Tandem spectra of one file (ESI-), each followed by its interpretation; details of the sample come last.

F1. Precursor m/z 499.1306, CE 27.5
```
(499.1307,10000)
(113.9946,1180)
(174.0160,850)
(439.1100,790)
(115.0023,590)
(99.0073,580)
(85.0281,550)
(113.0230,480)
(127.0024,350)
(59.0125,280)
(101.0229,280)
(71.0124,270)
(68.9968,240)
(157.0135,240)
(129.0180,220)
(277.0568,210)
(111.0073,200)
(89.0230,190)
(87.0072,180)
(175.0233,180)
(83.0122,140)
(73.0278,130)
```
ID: Losses from the precursor: C2H4O2 to 439.1100. Fragments: 439.1100 C16H23O14-, 277.0568 C10H13O9-. Ion formula C18H27O16-; adduct and structure open.

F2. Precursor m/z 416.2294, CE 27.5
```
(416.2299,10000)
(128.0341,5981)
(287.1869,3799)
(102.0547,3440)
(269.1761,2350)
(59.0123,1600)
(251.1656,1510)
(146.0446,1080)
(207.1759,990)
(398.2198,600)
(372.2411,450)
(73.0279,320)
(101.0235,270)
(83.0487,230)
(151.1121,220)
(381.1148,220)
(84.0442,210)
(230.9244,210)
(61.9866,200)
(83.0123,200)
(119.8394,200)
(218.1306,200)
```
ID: Losses from the precursor: H2O to 398.2198, C5H7NO3 to 287.1869.

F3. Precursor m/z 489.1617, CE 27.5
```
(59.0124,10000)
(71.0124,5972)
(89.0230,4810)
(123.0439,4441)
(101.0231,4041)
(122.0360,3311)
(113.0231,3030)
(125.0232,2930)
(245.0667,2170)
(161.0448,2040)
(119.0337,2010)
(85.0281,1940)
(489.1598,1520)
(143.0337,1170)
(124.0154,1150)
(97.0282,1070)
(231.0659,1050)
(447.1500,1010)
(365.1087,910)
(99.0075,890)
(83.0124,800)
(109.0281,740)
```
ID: By mass alone: 122.0360 C5H4N3O-.

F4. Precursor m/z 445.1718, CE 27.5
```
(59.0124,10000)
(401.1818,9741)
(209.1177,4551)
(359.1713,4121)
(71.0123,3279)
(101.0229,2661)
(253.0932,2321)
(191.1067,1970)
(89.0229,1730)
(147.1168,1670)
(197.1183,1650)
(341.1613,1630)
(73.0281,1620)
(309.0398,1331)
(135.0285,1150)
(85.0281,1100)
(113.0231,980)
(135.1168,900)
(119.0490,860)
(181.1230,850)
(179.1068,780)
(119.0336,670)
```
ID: Losses from the precursor: CO2 to 401.1818, C3H2O3 to 359.1713. Fragments: 401.1818 C19H29O9-, 359.1713 C17H27O8-, 253.0932 C9H17O8-, 197.1183 C11H17O3-. Likely formula C20H30O11 ([M-H]-, ion C20H29O11-).

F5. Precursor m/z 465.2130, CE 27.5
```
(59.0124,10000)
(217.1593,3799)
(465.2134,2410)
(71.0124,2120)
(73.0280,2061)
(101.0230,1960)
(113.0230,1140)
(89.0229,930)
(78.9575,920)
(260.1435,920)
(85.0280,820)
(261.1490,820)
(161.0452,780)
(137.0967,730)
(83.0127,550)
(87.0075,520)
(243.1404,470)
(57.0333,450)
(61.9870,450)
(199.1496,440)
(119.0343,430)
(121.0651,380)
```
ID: Fragments: 243.1404 C16H19O2-, 199.1496 C15H19-, 161.0452 C6H9O5-, 137.0967 C9H13O-. Likely formula C24H34O9 ([M-H]-, ion C24H33O9-).

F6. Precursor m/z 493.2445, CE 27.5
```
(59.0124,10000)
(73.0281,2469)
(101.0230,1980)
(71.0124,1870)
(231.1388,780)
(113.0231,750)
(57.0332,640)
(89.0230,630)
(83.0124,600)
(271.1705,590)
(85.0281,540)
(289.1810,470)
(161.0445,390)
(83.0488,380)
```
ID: Fragment formulas: 289.1810 C18H25O3-, 271.1705 C18H23O2-, 231.1388 C15H19O2-. Likely formula C26H38O9 ([M-H]-, ion C26H37O9-).

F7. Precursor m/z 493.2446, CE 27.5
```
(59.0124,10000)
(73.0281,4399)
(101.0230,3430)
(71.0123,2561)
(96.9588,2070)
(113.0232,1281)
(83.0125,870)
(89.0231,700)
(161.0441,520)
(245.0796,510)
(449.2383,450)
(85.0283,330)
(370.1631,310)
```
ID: No annotation.

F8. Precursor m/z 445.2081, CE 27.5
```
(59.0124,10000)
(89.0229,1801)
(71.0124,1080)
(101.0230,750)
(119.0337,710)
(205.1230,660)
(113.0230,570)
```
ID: Best ion formula, uncertain: C21H33O10-. This spectrum alone may not be enough to confirm it.

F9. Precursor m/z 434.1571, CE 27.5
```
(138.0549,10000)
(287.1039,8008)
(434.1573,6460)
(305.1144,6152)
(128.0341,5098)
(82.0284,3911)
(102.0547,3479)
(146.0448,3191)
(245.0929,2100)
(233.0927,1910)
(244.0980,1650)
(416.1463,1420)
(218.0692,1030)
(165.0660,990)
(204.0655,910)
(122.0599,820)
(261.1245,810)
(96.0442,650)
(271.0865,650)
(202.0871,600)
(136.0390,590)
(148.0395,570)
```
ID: Losses from the precursor: C5H7NO3 to 305.1144. Fragments: 305.1144 C15H17N2O5-, 287.1039 C15H15N2O4-. Ion formula C20H24N3O8-; adduct and structure open.

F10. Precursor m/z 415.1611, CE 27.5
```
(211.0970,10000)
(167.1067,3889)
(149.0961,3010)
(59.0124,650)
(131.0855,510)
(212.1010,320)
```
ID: Likely formula C19H28O10 ([M-H]-, ion C19H27O10-).

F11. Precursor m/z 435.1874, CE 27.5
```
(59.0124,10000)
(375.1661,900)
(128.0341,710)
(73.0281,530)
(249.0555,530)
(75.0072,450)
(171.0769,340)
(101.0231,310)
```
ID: Best ion formula, uncertain: C19H31O11-.

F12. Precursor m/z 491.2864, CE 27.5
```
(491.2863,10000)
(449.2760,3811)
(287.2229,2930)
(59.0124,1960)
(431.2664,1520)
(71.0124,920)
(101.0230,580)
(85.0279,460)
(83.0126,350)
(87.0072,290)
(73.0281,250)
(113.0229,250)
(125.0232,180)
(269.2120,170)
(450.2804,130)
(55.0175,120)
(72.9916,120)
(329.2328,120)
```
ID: Losses from the precursor: C2H2O to 449.2760, C2H4O2 to 431.2664.

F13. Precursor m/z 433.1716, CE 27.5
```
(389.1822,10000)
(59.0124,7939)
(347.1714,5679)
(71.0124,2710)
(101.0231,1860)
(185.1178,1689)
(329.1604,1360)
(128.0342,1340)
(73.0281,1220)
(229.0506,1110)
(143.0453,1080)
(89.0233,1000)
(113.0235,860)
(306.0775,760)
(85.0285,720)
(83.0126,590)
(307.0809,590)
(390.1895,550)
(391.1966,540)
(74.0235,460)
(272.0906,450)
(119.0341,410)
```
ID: Losses from the precursor: CO2 to 389.1822, C3H2O3 to 347.1714.

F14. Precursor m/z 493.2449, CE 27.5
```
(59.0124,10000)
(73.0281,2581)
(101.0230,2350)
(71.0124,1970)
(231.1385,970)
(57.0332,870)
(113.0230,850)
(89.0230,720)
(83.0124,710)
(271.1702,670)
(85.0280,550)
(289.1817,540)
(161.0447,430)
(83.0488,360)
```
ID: Assigned ions: 289.1817 C18H25O3-, 271.1702 C18H23O2-. Likely formula C26H38O9 ([M-H]-, ion C26H37O9-).

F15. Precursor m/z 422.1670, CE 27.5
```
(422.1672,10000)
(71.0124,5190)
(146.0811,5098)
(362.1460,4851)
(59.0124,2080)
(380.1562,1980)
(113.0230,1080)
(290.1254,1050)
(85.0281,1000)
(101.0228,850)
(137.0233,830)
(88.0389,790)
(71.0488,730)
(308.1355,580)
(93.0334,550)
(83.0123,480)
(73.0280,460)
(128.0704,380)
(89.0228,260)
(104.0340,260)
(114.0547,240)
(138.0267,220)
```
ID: Losses from the precursor: C2H2O to 380.1562, C2H4O2 to 362.1460, C5H8O4 to 290.1254. Peaks explained: 380.1562 C15H26NO10-, 362.1460 C15H24NO9-, 308.1355 C12H22NO8-, 290.1254 C12H20NO7-. Ion formula C17H28NO11-; adduct and structure open.

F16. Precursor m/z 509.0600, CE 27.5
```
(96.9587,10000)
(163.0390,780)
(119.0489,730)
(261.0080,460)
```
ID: Reads as inorganic or metal-containing ion. (p = 0.80).

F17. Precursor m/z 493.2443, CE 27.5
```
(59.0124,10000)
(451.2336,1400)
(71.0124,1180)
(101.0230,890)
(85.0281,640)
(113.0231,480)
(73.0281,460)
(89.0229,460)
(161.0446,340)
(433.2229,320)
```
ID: Likely formula C26H38O9 ([M-H]-, ion C26H37O9-).

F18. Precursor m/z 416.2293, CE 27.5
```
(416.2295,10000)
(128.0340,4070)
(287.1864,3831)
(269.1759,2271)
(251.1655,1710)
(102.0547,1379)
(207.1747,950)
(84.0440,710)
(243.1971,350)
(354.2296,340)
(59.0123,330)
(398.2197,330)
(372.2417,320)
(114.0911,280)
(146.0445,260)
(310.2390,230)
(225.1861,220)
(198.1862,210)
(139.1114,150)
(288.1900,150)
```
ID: Losses from the precursor: C5H7NO3 to 287.1864.

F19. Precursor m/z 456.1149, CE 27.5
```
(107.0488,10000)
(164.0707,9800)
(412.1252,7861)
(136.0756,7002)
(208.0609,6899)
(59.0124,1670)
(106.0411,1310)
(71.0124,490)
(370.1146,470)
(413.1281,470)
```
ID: Losses from the precursor: CO2 to 412.1252. By mass alone: 106.0411 C5H4N3-.

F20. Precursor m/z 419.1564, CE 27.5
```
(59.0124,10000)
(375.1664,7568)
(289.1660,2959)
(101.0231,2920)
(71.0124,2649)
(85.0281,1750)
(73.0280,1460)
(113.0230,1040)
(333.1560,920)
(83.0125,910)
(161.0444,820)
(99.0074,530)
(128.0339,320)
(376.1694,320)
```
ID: Losses from the precursor: CO2 to 375.1664. Best ion formula, uncertain: C18H27O11-.

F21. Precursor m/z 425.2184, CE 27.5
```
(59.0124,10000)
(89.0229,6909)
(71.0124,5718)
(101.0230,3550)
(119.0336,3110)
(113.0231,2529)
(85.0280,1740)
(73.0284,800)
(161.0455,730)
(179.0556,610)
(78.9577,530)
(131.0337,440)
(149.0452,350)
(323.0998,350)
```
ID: Main product ions: 179.0556 C6H11O6-, 161.0455 C6H9O5-. Best ion formula, uncertain: C22H33O8-.

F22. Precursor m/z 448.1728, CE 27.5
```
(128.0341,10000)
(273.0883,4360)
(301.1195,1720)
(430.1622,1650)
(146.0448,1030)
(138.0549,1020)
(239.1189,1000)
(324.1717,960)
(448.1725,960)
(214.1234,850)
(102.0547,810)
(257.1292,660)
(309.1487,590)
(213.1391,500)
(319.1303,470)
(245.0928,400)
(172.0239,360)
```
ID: Losses from the precursor: H2O to 430.1622. Likely formula C21H27N3O8 ([M-H]-, ion C21H26N3O8-).

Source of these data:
Source given for the study: Physcomitrium patens
Instrument: Q Exactive
Dataset: Reference metabolome of Physcomitrium patens, several tissues, redundant spectra removed
